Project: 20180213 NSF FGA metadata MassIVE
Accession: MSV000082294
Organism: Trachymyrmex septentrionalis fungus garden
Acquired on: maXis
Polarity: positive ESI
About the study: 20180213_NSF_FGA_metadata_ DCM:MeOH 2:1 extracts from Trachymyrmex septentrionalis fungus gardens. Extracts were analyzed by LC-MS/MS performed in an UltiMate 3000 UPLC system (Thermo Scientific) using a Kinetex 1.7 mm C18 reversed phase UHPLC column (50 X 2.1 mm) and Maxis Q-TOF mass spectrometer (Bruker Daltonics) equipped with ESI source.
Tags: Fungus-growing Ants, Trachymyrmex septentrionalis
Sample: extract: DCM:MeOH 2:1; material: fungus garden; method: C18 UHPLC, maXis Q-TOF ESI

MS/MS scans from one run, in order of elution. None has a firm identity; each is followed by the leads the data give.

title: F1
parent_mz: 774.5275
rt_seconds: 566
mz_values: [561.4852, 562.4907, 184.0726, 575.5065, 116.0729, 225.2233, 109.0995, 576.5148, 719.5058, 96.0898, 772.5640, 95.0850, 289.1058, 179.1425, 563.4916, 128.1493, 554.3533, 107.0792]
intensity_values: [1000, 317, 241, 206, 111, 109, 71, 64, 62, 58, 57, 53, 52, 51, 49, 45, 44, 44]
ann: ["C36H65O4+", null, "C5H15NO4P+", null, null, null, null, null, null, null, null, "C7H11+", null, "C12H19O+", null, null, null, null]
Call: Likely the lipid PS 35:2 (C41H76NO10P, [M+H]+). (p = 0.75)

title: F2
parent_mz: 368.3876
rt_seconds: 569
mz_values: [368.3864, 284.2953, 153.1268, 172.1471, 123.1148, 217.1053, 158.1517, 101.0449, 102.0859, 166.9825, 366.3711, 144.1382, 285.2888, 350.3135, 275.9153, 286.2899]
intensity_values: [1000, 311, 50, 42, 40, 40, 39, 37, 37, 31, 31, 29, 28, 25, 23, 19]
ann: ["C24H50NO+ (precursor)", "C18H38NO+ loss of C6H12", "C10H17O+", null, null, null, null, null, null, null, null, "C8H18NO+", null, null, null, null]
Call: [M+H]+ of C24H49NO; a weak lead is N-hexyloctadecanamide, CCCCCCCCCCCCCCCCCC(=O)NCCCCCC or something close to it. (p = 0.51).
Possible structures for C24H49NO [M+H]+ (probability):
  N-hexyloctadecanamide, CCCCCCCCCCCCCCCCCC(=O)NCCCCCC (0.34)
  none of these (0.66)

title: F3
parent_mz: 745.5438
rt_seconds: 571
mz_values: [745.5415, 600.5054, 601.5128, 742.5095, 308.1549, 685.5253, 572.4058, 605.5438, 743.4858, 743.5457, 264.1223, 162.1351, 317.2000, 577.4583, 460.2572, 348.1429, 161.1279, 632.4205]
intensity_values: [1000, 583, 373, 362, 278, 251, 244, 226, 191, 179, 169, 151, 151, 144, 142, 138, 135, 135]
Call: Mass differences fit C2H4O2 to 685.5253.
